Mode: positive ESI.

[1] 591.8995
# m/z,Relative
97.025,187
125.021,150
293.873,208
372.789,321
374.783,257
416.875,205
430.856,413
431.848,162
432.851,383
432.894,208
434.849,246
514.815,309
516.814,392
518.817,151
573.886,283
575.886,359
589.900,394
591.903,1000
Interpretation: Reads as inorganic or metal-containing ion. Confidence 0.65. Eluted at 2.9 min.

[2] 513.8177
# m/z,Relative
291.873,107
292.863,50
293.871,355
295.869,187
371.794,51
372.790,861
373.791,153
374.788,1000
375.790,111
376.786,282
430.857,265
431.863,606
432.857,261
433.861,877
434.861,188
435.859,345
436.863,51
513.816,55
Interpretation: Reads as inorganic or metal-containing ion. Confidence 0.80. Eluted at 3.6 min.

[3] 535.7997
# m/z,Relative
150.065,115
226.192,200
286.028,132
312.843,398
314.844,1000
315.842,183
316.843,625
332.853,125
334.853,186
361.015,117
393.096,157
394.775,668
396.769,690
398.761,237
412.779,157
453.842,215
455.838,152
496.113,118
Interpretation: Low-mass fragments fit 150.065 C7H8N3O+. Eluted at 3.6 min.

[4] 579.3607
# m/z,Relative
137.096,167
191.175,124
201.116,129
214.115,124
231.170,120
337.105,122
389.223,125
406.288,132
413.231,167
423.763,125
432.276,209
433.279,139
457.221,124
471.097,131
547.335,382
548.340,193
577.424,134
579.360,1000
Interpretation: Precursor loses CH4O to 547.335. Low-mass fragments fit 137.096 C9H13O+. Eluted at 5.8 min.

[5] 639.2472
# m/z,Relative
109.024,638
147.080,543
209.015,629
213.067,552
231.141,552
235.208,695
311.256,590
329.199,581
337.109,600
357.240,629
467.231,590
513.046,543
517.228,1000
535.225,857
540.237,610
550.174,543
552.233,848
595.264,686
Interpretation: Best ion formula, uncertain: C35H35N4O8+. A better scan would help confirm this. Eluted at 7.3 min.

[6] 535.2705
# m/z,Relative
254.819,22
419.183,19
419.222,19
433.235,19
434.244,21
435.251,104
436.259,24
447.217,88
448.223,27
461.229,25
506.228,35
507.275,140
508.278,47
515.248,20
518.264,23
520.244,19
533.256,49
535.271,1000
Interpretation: Candidate ion formulas, none certain: C32H39O7+ 0.09. Precursor loses CO to 507.275. Eluted at 8.3 min.

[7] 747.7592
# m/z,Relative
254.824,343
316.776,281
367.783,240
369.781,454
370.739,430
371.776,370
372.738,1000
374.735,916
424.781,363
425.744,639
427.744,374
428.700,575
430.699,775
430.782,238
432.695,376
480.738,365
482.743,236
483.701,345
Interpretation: No confident match or formula. Eluted at 10.3 min.

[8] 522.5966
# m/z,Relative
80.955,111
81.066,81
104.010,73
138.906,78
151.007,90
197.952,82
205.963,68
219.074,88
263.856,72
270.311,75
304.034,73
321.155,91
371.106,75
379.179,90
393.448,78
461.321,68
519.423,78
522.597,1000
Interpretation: Best ion formula, uncertain: C36H76N+. Eluted at 11.2 min.

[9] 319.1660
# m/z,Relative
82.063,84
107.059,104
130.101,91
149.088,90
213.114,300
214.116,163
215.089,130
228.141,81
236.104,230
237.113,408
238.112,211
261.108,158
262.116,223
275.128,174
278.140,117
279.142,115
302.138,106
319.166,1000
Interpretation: Candidate ion formulas, none certain: C17H23N2O4+ 0.37. Eluted at 13.1 min.

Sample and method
Study organism: Porites
Acquired on: maXis
Method: maXis QTOF
Dataset: Coral Interface Metabolomics
